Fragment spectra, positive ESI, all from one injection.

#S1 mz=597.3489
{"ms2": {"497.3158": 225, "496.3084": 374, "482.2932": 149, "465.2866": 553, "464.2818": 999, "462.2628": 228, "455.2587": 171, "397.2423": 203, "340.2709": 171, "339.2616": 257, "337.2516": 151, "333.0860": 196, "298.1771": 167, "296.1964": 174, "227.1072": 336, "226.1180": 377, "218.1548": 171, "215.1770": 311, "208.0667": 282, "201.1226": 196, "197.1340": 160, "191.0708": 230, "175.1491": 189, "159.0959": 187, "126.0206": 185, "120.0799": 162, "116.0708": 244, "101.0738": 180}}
Small ions: 120.0799 C8H10N+, 116.0708 C5H10NO2+. Possible markers: 120.0799 (phenylalanine immonium). Eluted at 2.2 min.

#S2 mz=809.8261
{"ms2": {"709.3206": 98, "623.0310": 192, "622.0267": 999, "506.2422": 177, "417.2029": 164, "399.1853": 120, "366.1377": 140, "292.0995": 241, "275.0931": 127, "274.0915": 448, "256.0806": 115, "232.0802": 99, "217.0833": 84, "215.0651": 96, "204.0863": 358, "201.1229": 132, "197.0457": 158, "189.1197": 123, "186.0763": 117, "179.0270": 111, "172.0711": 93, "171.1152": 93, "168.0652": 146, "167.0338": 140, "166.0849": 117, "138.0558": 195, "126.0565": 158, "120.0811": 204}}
Small ions: 172.0711 C6H10N3O3+, 120.0811 C8H10N+. Possible markers: 120.0811 (phenylalanine immonium). Eluted at 0.7 min.

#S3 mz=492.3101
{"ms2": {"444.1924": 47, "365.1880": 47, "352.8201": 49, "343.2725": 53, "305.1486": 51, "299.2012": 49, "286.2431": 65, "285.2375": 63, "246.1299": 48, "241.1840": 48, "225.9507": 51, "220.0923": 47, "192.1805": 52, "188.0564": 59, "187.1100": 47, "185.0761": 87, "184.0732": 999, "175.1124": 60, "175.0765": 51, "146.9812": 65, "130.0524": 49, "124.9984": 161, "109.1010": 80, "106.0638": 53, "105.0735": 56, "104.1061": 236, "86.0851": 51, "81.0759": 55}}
A weak lead: LPC 16:2, C24H46NO7P, [M+H]+. A better scan would help confirm this. Eluted at 3.0 min.
Fragment ions: 184.0732 C5H15NO4P+ | 175.1124 C12H15O+ | 109.1010 C8H13+ | 104.1061 C5H14NO+

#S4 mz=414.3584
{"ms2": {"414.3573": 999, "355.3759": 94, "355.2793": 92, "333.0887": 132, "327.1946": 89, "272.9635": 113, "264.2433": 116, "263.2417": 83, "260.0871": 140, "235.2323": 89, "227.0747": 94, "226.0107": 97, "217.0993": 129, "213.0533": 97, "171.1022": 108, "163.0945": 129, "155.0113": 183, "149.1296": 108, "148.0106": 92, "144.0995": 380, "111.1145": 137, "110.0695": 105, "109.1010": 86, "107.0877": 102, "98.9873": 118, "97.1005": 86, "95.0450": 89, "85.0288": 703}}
Best ion formula, uncertain: C24H48NO4+. Eluted at 4.3 min.

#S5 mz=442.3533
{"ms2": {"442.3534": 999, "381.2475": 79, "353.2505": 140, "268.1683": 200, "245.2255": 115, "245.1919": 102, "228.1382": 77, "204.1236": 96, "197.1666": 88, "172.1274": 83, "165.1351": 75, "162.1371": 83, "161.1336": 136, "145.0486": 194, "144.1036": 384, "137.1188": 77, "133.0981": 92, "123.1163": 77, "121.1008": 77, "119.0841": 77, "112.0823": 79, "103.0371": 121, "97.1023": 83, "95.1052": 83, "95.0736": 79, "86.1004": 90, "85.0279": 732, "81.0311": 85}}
Best ion formula, uncertain: C25H48NO5+. A better scan would help confirm this. Eluted at 3.5 min.

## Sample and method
Organism or sample type: Mus musculus
Acquired on: impact
Genotype: ApoE knockout
Material: feces
Study: ApoE-Knockout Mice Hypoxia Antibiotics
MassIVE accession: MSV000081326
